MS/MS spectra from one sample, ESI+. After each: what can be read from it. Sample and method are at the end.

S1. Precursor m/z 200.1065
80.0512:5 81.0626:4 93.0722:4 94.0715:3 106.0666:20 107.0739:12[C7H9N+•] 108.0449:18[C6H6NO+ (C7H8 lost)] 108.0755:4 109.0530:100[C6H7NO+•] 110.0543:4 167.0740:6 183.0862:3 185.0813:7 200.1057:26[C13H14NO+ (precursor)]
Identity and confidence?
Ion C13H14NO+, likely [M+H]+ of C13H13NO; structure open. Class: Benzene and substituted derivatives. A better scan would help confirm this. Elutes at 304 s.

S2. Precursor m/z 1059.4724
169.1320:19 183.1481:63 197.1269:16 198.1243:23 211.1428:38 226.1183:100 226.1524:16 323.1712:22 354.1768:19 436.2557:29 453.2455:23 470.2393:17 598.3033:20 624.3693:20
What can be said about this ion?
No confident match or formula. Elutes at 303 s.

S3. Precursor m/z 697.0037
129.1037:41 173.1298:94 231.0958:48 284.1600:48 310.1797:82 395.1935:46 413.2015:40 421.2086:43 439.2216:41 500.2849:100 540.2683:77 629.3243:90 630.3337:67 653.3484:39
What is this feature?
No confident match or formula. Elutes at 192 s.

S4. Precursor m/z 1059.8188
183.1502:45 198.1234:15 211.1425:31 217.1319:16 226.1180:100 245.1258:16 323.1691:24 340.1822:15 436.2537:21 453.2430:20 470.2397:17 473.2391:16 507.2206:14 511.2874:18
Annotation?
No annotation. Elutes at 308 s.

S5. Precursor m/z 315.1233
105.0340:63[C7H5O+] 106.0380:5 107.0391:4 149.0598:100[C9H9O2+ (C9H10O3 lost)] 150.0641:11 160.0118:3 165.0148:5 165.0520:5 179.0884:4 206.9713:4 215.0195:6 230.9937:4 275.1487:4 293.1596:6
What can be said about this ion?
[M+H]+ of C18H18O5; probably Diethylene glycol dibenzoate, O=C(OCCOCCOC(=O)c1ccccc1)c1ccccc1 or a near isomer. Elutes at 247 s.
Candidates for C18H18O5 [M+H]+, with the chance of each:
Diethylene glycol dibenzoate, O=C(OCCOCCOC(=O)c1ccccc1)c1ccccc1 (44%)
not listed (56%)

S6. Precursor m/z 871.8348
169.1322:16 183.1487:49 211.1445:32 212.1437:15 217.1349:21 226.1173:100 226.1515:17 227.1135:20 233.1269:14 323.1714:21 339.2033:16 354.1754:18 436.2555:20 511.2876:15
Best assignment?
No annotation. Elutes at 306 s.

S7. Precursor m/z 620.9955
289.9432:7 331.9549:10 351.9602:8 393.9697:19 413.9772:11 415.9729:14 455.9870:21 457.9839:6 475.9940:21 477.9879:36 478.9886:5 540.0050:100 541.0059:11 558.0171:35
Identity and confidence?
Likely inorganic or metal-containing ion. Elutes at 186 s.

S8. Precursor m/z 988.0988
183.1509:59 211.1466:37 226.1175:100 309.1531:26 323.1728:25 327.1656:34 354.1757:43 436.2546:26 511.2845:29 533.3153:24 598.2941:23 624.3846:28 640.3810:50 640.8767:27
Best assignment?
No confident match or formula. Elutes at 329 s.

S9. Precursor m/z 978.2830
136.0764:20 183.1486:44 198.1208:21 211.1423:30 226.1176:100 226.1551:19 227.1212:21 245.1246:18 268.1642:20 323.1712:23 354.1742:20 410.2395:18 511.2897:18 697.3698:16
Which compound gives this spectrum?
Small ions: 136.0764 C8H10NO+. Elutes at 303 s.

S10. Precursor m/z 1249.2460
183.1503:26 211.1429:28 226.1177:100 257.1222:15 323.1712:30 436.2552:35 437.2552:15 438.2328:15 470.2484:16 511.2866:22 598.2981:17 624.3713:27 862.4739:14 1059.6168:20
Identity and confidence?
Unknown. Elutes at 298 s.

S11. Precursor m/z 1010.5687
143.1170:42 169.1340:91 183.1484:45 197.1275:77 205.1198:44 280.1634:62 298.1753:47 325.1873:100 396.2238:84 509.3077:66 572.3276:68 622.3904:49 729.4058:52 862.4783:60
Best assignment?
Small ions: 169.1340 C9H17N2O+. Elutes at 273 s.

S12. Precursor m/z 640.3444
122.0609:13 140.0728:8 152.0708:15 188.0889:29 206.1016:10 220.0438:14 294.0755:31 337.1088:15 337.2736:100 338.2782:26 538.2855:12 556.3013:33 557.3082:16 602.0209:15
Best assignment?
Ion C29H55NO12P+, likely [M+H]+ of C29H54NO12P; structure open. Elutes at 369 s.

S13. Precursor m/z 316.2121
82.0765:4 95.0846:4 102.0939:15 103.1035:4 105.0356:79 123.1176:7[C9H15+ (C7H15NO5 lost)] 124.1255:4 149.0600:100[C9H9O2+ (C7H21NO3 lost)] 150.0643:6 215.0252:4 291.1428:3 296.9398:3 298.8589:4 316.2154:6[C16H30NO5+ (precursor)]
Which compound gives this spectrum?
Ion formula probably C16H30NO5+. A better scan would help confirm this. Elutes at 139 s.

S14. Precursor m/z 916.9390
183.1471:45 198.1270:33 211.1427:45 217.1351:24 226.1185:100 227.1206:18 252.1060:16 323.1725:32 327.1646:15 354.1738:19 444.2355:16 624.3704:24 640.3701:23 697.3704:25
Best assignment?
No annotation. Elutes at 319 s.

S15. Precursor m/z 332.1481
105.0346:20[C7H5O+] 106.0394:4 113.9690:3 131.0020:3 149.0605:100[C9H9O2+ (C9H13NO3 lost)] 150.0621:10 185.0275:3 191.0255:3 191.0608:4 209.0674:8 237.8439:3 241.1057:3 247.0893:4 295.1901:6
Best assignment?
[M+NH4]+ of C18H18O5; a weak lead is Diethylene glycol dibenzoate, O=C(OCCOCCOC(=O)c1ccccc1)c1ccccc1 or something close to it. Elutes at 230 s.
Candidates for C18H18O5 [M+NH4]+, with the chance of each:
Diethylene glycol dibenzoate, O=C(OCCOCCOC(=O)c1ccccc1)c1ccccc1 (27%)
not listed (73%)

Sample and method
Organism or sample type: Homo sapiens
Instrument: maXis
Sample: material: breast milk; extract: methanol-water (4:1); method: positive ESI, C18 RP-UPLC, maXis Impact, 5 uL injection; clinical group: healthy
Tags: breast milk, GNPS, SEED CMI
Repository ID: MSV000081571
